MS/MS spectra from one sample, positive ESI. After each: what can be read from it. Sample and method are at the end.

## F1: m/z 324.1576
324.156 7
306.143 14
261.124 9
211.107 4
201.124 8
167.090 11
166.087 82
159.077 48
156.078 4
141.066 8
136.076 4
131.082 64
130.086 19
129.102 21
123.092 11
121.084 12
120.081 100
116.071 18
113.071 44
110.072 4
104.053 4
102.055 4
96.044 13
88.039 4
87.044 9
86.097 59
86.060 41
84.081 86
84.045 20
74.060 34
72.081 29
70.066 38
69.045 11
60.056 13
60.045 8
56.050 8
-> Likely Ala-Ser-Phe, CC(N)C(=O)NC(CO)C(=O)NC(Cc1ccccc1)C(=O)O or a close isomer (C15H21N3O5, [M+H]+). (p = 0.72). Observed at 1.2 min.
Ranked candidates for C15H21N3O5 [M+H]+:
- 72% Ala-Ser-Phe, CC(N)C(=O)NC(CO)C(=O)NC(Cc1ccccc1)C(=O)O
- 28% something else
Peaks:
- 56.050: C3H6N+
- 60.045: C2H6NO+
- 69.045: C3H5N2+
- 70.066: C4H8N+
- 72.081: C4H10N+
- 74.060: C3H8NO+
- 84.045: C4H6NO+
- 84.081: C5H10N+
- 86.060: C4H8NO+
- 86.097: C5H12N+
- 87.044: C4H7O2+
- 88.039: C3H6NO2+
- 96.044: C5H6NO+
- 102.055: C4H8NO2+
- 113.071: C5H9N2O+
- 116.071: C5H10NO2+
- 123.092: C7H11N2+
- 131.082: C5H11N2O2+
- 136.076: C8H10NO+
- 141.066: C6H9N2O2+
- 159.077: C6H11N2O3+
- 166.087: C9H12NO2+
- 201.124: C9H17N2O3+
- 261.124: C14H17N2O3+ (CH5NO2 lost)
- 306.143: C15H20N3O4+ (H2O lost)
- 324.156: C15H22N3O5+ precursor

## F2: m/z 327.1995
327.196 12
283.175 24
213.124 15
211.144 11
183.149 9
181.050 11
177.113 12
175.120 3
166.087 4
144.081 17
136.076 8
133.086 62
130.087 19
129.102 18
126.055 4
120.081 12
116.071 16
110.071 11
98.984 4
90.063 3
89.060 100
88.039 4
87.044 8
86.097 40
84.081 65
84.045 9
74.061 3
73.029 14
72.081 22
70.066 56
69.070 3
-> Fragments with one fitting formula: 116.071 C5H10NO2+, 89.060 C4H9O2+, 87.044 C4H7O2+, 86.097 C5H12N+, 84.081 C5H10N+, 84.045 C4H6NO+, 73.029 C3H5O2+, 72.081 C4H10N+, 70.066 C4H8N+. Observed at 1.2 min.

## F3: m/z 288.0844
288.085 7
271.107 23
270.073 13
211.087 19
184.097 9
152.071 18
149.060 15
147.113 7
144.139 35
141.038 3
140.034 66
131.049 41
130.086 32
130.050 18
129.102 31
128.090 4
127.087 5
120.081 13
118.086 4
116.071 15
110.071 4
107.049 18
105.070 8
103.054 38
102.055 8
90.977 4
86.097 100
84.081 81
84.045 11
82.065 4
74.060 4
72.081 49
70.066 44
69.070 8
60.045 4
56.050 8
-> C15H14NO5+; most likely C15H13NO5 as [M+H]+. No structure assigned. Observed at 1.3 min.

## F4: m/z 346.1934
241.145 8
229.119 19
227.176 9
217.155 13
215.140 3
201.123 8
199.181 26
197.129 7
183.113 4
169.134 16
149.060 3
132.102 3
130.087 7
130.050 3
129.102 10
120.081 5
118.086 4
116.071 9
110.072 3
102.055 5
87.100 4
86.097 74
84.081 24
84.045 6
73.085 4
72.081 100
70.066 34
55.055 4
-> Fragments with one fitting formula: 116.071 C5H10NO2+, 86.097 C5H12N+, 84.081 C5H10N+, 84.045 C4H6NO+, 72.081 C4H10N+, 70.066 C4H8N+. Observed at 1.3 min.

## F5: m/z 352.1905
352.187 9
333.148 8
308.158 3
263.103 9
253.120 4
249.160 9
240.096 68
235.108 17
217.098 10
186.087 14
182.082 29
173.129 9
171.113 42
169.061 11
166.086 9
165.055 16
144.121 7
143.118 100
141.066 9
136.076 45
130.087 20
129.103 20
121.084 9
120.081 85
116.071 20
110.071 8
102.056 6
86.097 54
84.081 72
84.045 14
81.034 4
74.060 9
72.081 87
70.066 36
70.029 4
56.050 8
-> Fragments with one fitting formula: 116.071 C5H10NO2+, 102.056 C4H8NO2+, 86.097 C5H12N+, 84.081 C5H10N+, 84.045 C4H6NO+, 74.060 C3H8NO+, 72.081 C4H10N+, 70.066 C4H8N+, 56.050 C3H6N+. Observed at 1.2 min.

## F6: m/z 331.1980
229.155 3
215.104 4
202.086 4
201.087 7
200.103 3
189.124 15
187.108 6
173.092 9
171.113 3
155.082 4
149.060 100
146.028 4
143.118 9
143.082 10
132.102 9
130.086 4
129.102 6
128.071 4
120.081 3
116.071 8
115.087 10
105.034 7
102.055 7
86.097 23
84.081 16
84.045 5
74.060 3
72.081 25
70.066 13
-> C14H27N4O5+; most likely C14H26N4O5 as [M+H]+. No structure assigned. This scan alone may not settle the call. (p = 0.90). Observed at 1.2 min.
Peaks:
- 70.066: C4H8N+
- 72.081: C4H10N+
- 84.045: C4H6NO+
- 84.081: C5H10N+
- 86.097: C5H12N+
- 102.055: C4H8NO2+
- 105.034: C7H5O+
- 115.087: C5H11N2O+
- 116.071: C5H10NO2+
- 132.102: C6H14NO2+
- 143.082: C6H11N2O2+
- 143.118: C7H15N2O+
- 149.060: C9H9O2+
- 155.082: C7H11N2O2+
- 173.092: C7H13N2O3+
- 187.108: C8H15N2O3+
- 189.124: C8H17N2O3+
- 201.087: C8H13N2O4+
- 202.086: C12H12NO2+

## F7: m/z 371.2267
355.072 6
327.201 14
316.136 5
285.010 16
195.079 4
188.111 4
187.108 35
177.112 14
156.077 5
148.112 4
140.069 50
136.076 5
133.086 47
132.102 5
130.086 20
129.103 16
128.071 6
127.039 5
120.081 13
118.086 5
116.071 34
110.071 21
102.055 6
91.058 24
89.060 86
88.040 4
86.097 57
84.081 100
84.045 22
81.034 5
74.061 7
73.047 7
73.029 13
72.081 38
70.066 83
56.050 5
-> Fragments with one fitting formula: 118.086 C5H12NO2+, 116.071 C5H10NO2+, 102.055 C4H8NO2+, 89.060 C4H9O2+, 86.097 C5H12N+, 84.081 C5H10N+, 84.045 C4H6NO+, 74.061 C3H8NO+, 73.029 C3H5O2+, 72.081 C4H10N+, 70.066 C4H8N+. Observed at 1.2 min.

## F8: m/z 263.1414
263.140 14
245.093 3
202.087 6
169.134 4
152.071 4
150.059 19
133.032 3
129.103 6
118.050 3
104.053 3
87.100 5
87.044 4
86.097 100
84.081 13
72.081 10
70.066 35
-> Likely Leu-met, CSCCC(NC(=O)C(N)CC(C)C)C(=O)O or a close isomer (C11H22N2O3S, [M+H]+). Likely class: Carboxylic acids and derivatives. (p = 0.74). Observed at 1.2 min.
Ranked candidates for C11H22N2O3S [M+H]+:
- 28% Leu-met, CSCCC(NC(=O)C(N)CC(C)C)C(=O)O
- 6% H-Ile-Met-OH, CCC(C)C(N)C(=O)NC(CCSC)C(=O)O
- 66% something else
Peaks:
- 70.066: C4H8N+
- 72.081: C4H10N+
- 84.081: C5H10N+
- 86.097: C5H12N+
- 150.059: C5H12NO2S+
- 152.071: C8H10NO2+
- 263.140: C11H23N2O3S+ precursor

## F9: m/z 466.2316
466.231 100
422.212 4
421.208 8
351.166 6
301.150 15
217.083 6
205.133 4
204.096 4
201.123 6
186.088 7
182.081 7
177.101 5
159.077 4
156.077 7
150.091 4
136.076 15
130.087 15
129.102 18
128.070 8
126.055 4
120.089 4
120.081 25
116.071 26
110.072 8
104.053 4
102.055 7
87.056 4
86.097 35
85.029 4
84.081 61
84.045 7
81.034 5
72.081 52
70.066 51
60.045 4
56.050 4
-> Best ion formula, uncertain: C21H32N5O7+. This scan alone may not settle the call. (p = 0.67). Observed at 1.2 min.
Peaks:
- 56.050: C3H6N+
- 60.045: C2H6NO+
- 70.066: C4H8N+
- 72.081: C4H10N+
- 81.034: C5H5O+
- 84.045: C4H6NO+
- 84.081: C5H10N+
- 85.029: C4H5O2+
- 86.097: C5H12N+
- 87.056: C3H7N2O+
- 102.055: C4H8NO2+
- 110.072: C5H8N3+
- 116.071: C5H10NO2+
- 126.055: C6H8NO2+
- 128.070: C6H10NO2+
- 136.076: C8H10NO+
- 150.091: C9H12NO+
- 156.077: C6H10N3O2+
- 159.077: C6H11N2O3+
- 177.101: C10H13N2O+
- 182.081: C9H12NO3+
- 186.088: C7H12N3O3+
- 201.123: C9H17N2O3+
- 205.133: C12H17N2O+
- 217.083: C8H13N2O5+
- 301.150: C12H21N4O5+
- 351.166: C16H23N4O5+
- 421.208: C20H29N4O6+ (CH3NO lost)
- 466.231: C21H32N5O7+ precursor

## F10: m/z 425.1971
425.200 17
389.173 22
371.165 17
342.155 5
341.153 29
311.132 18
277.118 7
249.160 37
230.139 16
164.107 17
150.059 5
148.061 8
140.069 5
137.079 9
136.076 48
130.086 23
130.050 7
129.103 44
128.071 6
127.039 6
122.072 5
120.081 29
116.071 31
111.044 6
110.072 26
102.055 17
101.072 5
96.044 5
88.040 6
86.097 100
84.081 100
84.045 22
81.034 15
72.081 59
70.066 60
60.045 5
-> Neutral losses: 3 H2O to 371.165. Fragments with one fitting formula: 130.050 C5H8NO3+, 116.071 C5H10NO2+, 102.055 C4H8NO2+, 88.040 C3H6NO2+, 86.097 C5H12N+, 84.081 C5H10N+, 84.045 C4H6NO+, 72.081 C4H10N+, 70.066 C4H8N+, 60.045 C2H6NO+. Ranked ion formulas (unconfirmed): C26H25N4O2+ 0.19. Observed at 1.2 min.

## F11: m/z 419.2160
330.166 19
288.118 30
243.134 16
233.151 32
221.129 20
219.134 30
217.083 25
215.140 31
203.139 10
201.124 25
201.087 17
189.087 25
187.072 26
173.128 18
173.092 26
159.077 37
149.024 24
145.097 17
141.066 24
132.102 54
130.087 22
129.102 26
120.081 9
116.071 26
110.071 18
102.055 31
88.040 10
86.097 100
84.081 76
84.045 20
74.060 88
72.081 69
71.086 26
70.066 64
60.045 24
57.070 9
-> C17H31N4O8+; most likely C17H30N4O8 as [M+H]+. No structure assigned. (p = 0.89). Observed at 1.2 min.
Peaks:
- 57.070: C4H9+
- 60.045: C2H6NO+
- 70.066: C4H8N+
- 71.086: C5H11+
- 72.081: C4H10N+
- 74.060: C3H8NO+
- 84.045: C4H6NO+
- 84.081: C5H10N+
- 86.097: C5H12N+
- 88.040: C3H6NO2+
- 102.055: C4H8NO2+
- 110.071: C5H8N3+
- 116.071: C5H10NO2+
- 132.102: C6H14NO2+
- 141.066: C6H9N2O2+
- 145.097: C6H13N2O2+
- 149.024: C8H5O3+
- 159.077: C6H11N2O3+
- 173.092: C7H13N2O3+
- 173.128: C8H17N2O2+
- 187.072: C7H11N2O4+
- 189.087: C7H13N2O4+
- 201.087: C8H13N2O4+
- 201.124: C9H17N2O3+
- 203.139: C9H19N2O3+
- 215.140: C10H19N2O3+
- 217.083: C8H13N2O5+
- 219.134: C9H19N2O4+
- 221.129: C12H17N2O2+
- 233.151: C10H21N2O4+
- 243.134: C11H19N2O4+
- 288.118: C11H18N3O6+
- 330.166: C14H24N3O6+ (C3H7NO2 lost)

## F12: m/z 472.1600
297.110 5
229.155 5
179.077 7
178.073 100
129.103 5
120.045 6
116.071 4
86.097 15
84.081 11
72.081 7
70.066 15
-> Best ion formula, uncertain: C20H22N7O7+. This scan alone may not settle the call. (p = 0.65). Observed at 1.3 min.
Ranked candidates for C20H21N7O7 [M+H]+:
- 41% 10-Formyldihydrofolate, Nc1nc2c(c(=O)[nH]1)N=C(CN(C=O)c1ccc(C(=O)NC(CCC(=O)O)C(=O)O)cc1)CN2
- 5% Nc1nc2c(c(=O)[nH]1)N=C(CNc1ccc(C(=O)NC(CCC(=O)OC=O)C(=O)O)cc1)CN2
- 3% Nc1nc2c(c(=O)[nH]1)N(C=O)C(CNc1ccc(C(=O)NC(CCC(=O)O)C(=O)O)cc1)C=N2
- 3% Nc1nc2c(c(=O)[nH]1)N=C(CNc1ccc(C(=O)N(C=O)C(CCC(=O)O)C(=O)O)cc1)CN2
- 48% something else
Peaks:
- 70.066: C4H8N+
- 72.081: C4H10N+
- 84.081: C5H10N+
- 86.097: C5H12N+
- 116.071: C5H10NO2+
- 120.045: C7H6NO+
- 178.073: C7H8N5O+

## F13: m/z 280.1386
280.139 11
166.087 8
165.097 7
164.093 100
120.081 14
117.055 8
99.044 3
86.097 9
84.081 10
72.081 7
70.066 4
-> Best ion formula, uncertain: C12H18N5O3+. (p = 0.61). Observed at 1.1 min.
Ranked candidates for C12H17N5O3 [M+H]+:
- 8% CN(C)c1ncnc2c1ncn2C1CC(O)C(CO)O1
- 4% N6-Ethyl-deoxyadenosine, CCNc1ncnc2c1ncn2C1CC(O)C(CO)O1
- 88% something else
Peaks:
- 70.066: C4H8N+
- 72.081: C4H10N+
- 84.081: C5H10N+
- 86.097: C5H12N+
- 117.055: C5H9O3+
- 164.093: C7H10N5+
- 166.087: C9H12NO2+
- 280.139: C12H18N5O3+ precursor

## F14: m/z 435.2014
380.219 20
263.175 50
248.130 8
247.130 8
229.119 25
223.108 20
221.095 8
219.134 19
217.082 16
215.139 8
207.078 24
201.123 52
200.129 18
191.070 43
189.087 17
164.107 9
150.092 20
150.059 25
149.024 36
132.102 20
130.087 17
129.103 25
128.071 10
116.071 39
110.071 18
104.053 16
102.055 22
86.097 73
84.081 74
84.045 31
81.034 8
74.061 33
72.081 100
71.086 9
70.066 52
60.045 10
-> Fragments with one fitting formula: 116.071 C5H10NO2+, 102.055 C4H8NO2+, 86.097 C5H12N+, 84.081 C5H10N+, 84.045 C4H6NO+, 74.061 C3H8NO+, 72.081 C4H10N+, 71.086 C5H11+, 70.066 C4H8N+, 60.045 C2H6NO+. Observed at 1.1 min.

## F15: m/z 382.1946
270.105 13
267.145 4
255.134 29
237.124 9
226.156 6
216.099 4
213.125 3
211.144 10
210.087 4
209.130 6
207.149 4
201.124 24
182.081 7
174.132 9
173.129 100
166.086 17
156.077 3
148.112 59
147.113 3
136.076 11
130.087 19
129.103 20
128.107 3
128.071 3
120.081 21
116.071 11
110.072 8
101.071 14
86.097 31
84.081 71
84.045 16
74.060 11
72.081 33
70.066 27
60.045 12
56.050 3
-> C18H28N3O6+; most likely C18H27N3O6 as [M+H]+. No structure assigned. (p = 0.88). Observed at 1.2 min.
Peaks:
- 60.045: C2H6NO+
- 70.066: C4H8N+
- 72.081: C4H10N+
- 74.060: C3H8NO+
- 84.045: C4H6NO+
- 84.081: C5H10N+
- 86.097: C5H12N+
- 101.071: C4H9N2O+
- 110.072: C5H8N3+
- 116.071: C5H10NO2+
- 136.076: C8H10NO+
- 148.112: C10H14N+
- 166.086: C9H12NO2+
- 173.129: C8H17N2O2+
- 182.081: C9H12NO3+
- 201.124: C9H17N2O3+
- 209.130: C11H17N2O2+
- 211.144: C11H19N2O2+
- 226.156: C11H20N3O2+
- 237.124: C12H17N2O3+
- 255.134: C12H19N2O4+

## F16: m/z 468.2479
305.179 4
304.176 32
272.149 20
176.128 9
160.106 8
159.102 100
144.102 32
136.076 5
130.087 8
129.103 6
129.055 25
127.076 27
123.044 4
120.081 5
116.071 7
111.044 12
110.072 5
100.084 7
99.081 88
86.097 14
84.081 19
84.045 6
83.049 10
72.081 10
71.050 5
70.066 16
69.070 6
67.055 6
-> Best ion formula, uncertain: C26H34N3O5+. The call may need more than this one scan. (p = 0.59). Observed at 1.3 min.
Ranked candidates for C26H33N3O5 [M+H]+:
- 8% COc1cc(C=CC(=O)NCCCN(CCCCN)C(=O)C=Cc2ccc(O)cc2)ccc1O
- 5% COc1cc(C=CC(=O)N(CCCCN)CCCNC(=O)C=Cc2ccc(O)cc2)ccc1O
- 87% something else
Peaks:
- 67.055: C5H7+
- 69.070: C5H9+
- 70.066: C4H8N+
- 71.050: C4H7O+
- 72.081: C4H10N+
- 83.049: C5H7O+
- 84.045: C4H6NO+
- 84.081: C5H10N+
- 86.097: C5H12N+
- 99.081: C6H11O+
- 110.072: C5H8N3+
- 111.044: C6H7O2+
- 116.071: C5H10NO2+
- 123.044: C7H7O2+
- 127.076: C7H11O2+
- 129.055: C6H9O3+
- 136.076: C8H10NO+
- 144.102: C7H14NO2+
- 159.102: C8H15O3+
- 176.128: C8H18NO3+
- 272.149: C13H22NO5+

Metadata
Sample origin: Mus musculus
Instrument: Q Exactive
Study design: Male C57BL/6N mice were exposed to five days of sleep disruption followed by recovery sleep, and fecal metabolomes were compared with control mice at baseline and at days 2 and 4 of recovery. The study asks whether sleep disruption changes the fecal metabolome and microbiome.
Strain: C57BL/6N
Method: C18 UHPLC, Q Exactive, positive mode
Material: feces
Project: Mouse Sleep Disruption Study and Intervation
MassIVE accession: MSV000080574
